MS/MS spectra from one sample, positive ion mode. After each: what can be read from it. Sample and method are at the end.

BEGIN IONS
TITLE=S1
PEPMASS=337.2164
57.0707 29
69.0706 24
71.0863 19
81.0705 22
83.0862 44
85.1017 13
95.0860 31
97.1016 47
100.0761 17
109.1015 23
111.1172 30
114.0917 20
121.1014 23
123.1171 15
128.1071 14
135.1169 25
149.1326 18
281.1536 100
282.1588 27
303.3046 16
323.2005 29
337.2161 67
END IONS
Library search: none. No formula scored well. Precursor loses C4H8 to 281.1536. Low-mass fragments fit 149.1326 C11H17+, 135.1169 C10H15+, 123.1171 C9H15+, 121.1014 C9H13+, 114.0917 C6H12NO+, 111.1172 C8H15+, 109.1015 C8H13+, 100.0761 C5H10NO+, 97.1016 C7H13+, 95.0860 C7H11+, 85.1017 C6H13+, 83.0862 C6H11+, 81.0705 C6H9+, 71.0863 C5H11+, 69.0706 C5H9+, 57.0707 C4H9+. Observed at 5.5 min.

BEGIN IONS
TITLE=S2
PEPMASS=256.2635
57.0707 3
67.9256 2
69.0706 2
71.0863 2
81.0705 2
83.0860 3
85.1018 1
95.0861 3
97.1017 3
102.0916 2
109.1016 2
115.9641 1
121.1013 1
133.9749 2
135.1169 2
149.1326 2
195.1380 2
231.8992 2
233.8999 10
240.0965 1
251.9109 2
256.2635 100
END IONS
Likely formula C16H33NO ([M+H]+, ion C16H34NO+). (p = 0.72). Observed at 5.4 min.
Candidates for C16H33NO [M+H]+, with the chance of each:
  Palmitamide, CCCCCCCCCCCCCCCC(N)=O: 0.18
  something else: 0.82
Peak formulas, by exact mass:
  57.0707 = C4H9+
  69.0706 = C5H9+
  71.0863 = C5H11+
  81.0705 = C6H9+
  83.0860 = C6H11+
  85.1018 = C6H13+
  95.0861 = C7H11+
  97.1017 = C7H13+
  102.0916 = C5H12NO+
  109.1016 = C8H13+
  121.1013 = C9H13+
  135.1169 = C10H15+
  256.2635 = C16H34NO+ precursor

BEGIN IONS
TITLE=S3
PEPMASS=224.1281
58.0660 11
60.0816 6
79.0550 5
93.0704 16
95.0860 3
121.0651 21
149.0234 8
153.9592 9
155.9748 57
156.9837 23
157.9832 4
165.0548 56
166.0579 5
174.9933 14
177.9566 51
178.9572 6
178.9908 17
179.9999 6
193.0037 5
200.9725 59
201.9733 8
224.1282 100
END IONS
Best ion formula, uncertain: C12H18NO3+. Some main peaks are unassigned, so the spectrum may be mixed. Observed at 5.4 min.

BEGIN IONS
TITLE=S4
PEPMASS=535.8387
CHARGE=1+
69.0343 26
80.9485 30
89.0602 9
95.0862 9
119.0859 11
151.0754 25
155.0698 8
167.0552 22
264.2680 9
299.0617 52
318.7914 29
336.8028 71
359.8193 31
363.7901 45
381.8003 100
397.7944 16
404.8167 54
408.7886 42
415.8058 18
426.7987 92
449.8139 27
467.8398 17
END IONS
Likely inorganic or metal-containing ion. (p = 0.80). Observed at 5.3 min.

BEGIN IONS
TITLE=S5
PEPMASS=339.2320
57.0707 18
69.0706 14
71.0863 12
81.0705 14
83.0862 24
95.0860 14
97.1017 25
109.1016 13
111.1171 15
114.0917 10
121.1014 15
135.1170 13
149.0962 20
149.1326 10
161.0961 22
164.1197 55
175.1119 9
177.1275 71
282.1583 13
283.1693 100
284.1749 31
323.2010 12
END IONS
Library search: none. No formula scored well. Precursor loses C4H8 to 283.1693. Low-mass fragments fit 149.1326 C11H17+, 135.1170 C10H15+, 121.1014 C9H13+, 114.0917 C6H12NO+, 111.1171 C8H15+, 109.1016 C8H13+, 97.1017 C7H13+, 95.0860 C7H11+, 83.0862 C6H11+, 81.0705 C6H9+, 71.0863 C5H11+, 69.0706 C5H9+. Observed at 5.5 min.

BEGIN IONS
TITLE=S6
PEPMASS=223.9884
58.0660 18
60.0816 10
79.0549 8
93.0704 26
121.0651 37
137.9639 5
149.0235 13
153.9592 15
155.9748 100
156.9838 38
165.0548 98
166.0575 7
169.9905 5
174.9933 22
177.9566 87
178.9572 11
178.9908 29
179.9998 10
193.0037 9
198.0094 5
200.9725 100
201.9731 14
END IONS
Likely inorganic or metal-containing ion. A better scan would help confirm this. (p = 0.78). Observed at 5.4 min.

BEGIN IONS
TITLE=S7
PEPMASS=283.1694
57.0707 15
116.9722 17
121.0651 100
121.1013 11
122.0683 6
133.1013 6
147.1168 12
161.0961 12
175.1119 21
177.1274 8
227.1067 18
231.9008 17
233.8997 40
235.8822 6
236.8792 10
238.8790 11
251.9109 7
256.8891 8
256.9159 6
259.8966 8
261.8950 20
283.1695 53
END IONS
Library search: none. No formula scored well. Precursor loses C4H8 to 227.1067. Low-mass fragments fit 147.1168 C11H15+, 133.1013 C10H13+, 121.1013 C9H13+, 121.0651 C8H9O+, 57.0707 C4H9+. Observed at 5.5 min.

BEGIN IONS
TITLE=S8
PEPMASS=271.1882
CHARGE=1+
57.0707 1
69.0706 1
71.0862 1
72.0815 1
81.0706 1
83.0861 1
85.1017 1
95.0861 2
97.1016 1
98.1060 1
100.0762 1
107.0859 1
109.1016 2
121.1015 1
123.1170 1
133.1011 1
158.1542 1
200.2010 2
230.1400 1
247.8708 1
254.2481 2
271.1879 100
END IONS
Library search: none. No formula scored well. Low-mass fragments fit 85.1017 C6H13+, 72.0815 C4H10N+, 71.0862 C5H11+, 69.0706 C5H9+, 57.0707 C4H9+. Observed at 5.3 min.

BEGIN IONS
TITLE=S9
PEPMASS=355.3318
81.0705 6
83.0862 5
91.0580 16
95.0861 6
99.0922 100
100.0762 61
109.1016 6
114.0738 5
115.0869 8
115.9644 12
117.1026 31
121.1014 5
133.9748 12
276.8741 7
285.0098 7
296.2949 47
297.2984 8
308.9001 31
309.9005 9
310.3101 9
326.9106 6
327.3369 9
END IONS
Tentatively N-[5-(ethylamino)-5-oxopentyl]tetradecanamide, CCCCCCCCCCCCCC(=O)NCCCCC(=O)NCC or a related isomer (C21H42N2O2, [M+H]+). (p = 0.51). Observed at 5.4 min.
Peak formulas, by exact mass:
  81.0705 = C6H9+
  83.0862 = C6H11+
  95.0861 = C7H11+
  99.0922 = C5H11N2+
  100.0762 = C5H10NO+
  109.1016 = C8H13+
  115.0869 = C5H11N2O+
  117.1026 = C5H13N2O+
  121.1014 = C9H13+
  296.2949 = C19H38NO+ loss of C2H5NO
  327.3369 = C20H43N2O+ loss of CO

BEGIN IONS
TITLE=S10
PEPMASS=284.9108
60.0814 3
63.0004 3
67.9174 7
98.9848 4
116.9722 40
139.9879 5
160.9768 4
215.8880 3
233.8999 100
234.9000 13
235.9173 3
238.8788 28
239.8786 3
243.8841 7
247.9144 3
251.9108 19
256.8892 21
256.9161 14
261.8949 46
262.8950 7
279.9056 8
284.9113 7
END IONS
Likely inorganic or metal-containing ion. (p = 0.80). Observed at 5.3 min.

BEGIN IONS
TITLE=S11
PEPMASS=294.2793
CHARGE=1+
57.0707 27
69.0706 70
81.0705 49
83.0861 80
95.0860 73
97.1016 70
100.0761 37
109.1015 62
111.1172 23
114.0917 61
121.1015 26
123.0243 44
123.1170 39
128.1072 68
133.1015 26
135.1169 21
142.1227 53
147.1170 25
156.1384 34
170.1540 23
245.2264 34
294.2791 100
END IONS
Tentatively the lipid FA 18:2 amide of methylamine (C19H35NO, [M+H]+). (p = 0.69). Observed at 5.3 min.
Peak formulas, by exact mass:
  57.0707 = C4H9+
  69.0706 = C5H9+
  81.0705 = C6H9+
  83.0861 = C6H11+
  95.0860 = C7H11+
  97.1016 = C7H13+
  100.0761 = C5H10NO+
  109.1015 = C8H13+
  111.1172 = C8H15+
  114.0917 = C6H12NO+
  121.1015 = C9H13+
  123.1170 = C9H15+
  128.1072 = C7H14NO+
  133.1015 = C10H13+
  135.1169 = C10H15+
  142.1227 = C8H16NO+
  147.1170 = C11H15+
  156.1384 = C9H18NO+
  170.1540 = C10H20NO+
  245.2264 = C18H29+ loss of CH7NO
  294.2791 = C19H36NO+ precursor

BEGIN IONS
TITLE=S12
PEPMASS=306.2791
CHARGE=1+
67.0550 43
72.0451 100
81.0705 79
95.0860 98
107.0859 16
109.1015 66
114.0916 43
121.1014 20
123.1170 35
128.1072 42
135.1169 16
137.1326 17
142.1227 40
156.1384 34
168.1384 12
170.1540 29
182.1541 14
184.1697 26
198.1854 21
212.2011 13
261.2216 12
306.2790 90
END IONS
Likely the lipid FA 18:3 amide of dimethylamine (C20H35NO, [M+H]+). (p = 0.82). Observed at 5.4 min.
Peak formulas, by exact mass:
  67.0550 = C5H7+
  72.0451 = C3H6NO+
  81.0705 = C6H9+
  95.0860 = C7H11+
  107.0859 = C8H11+
  109.1015 = C8H13+
  114.0916 = C6H12NO+
  121.1014 = C9H13+
  123.1170 = C9H15+
  128.1072 = C7H14NO+
  135.1169 = C10H15+
  137.1326 = C10H17+
  142.1227 = C8H16NO+
  156.1384 = C9H18NO+
  168.1384 = C10H18NO+
  170.1540 = C10H20NO+
  182.1541 = C11H20NO+
  184.1697 = C11H22NO+
  198.1854 = C12H24NO+
  212.2011 = C13H26NO+ loss of C7H10
  261.2216 = C18H29O+ loss of C2H7N
  306.2790 = C20H36NO+ precursor

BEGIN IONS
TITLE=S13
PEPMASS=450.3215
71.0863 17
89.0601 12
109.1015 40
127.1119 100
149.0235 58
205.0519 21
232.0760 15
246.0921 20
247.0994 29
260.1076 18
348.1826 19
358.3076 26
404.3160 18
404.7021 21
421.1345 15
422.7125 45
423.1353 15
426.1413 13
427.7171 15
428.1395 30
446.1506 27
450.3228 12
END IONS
Best ion formula, uncertain: C26H44NO5+. Observed at 5.4 min.

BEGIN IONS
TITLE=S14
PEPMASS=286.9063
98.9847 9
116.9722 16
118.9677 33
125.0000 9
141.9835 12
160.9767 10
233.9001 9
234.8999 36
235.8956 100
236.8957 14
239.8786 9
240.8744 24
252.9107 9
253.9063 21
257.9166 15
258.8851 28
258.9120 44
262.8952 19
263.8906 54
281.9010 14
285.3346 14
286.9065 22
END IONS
Likely inorganic or metal-containing ion. (p = 0.80). Observed at 5.4 min.

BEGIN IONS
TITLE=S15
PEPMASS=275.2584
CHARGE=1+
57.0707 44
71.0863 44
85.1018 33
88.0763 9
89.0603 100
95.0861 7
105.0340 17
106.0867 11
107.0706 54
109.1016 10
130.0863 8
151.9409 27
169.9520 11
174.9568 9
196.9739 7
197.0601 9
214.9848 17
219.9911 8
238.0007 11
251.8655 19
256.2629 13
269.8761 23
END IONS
Likely formula C16H34O3 ([M+H]+, ion C16H35O3+). (p = 0.81). Observed at 5.3 min.
Candidates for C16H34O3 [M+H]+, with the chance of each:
  2-(2-dodecoxyethoxy)ethanol, CCCCCCCCCCCCOCCOCCO: 0.43
  2-[2-(9-methylundecoxy)ethoxy]ethanol, CCC(C)CCCCCCCCOCCOCCO: 0.03
  something else: 0.54
Peak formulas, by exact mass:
  57.0707 = C4H9+
  71.0863 = C5H11+
  85.1018 = C6H13+
  95.0861 = C7H11+
  107.0706 = C4H11O3+
  109.1016 = C8H13+

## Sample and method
Organism or sample type: Mus musculus
Mass spectrometer: Q Exactive Plus
Sample: treatment: imidacloprid; material: cells; strain: Neuro-2a
Data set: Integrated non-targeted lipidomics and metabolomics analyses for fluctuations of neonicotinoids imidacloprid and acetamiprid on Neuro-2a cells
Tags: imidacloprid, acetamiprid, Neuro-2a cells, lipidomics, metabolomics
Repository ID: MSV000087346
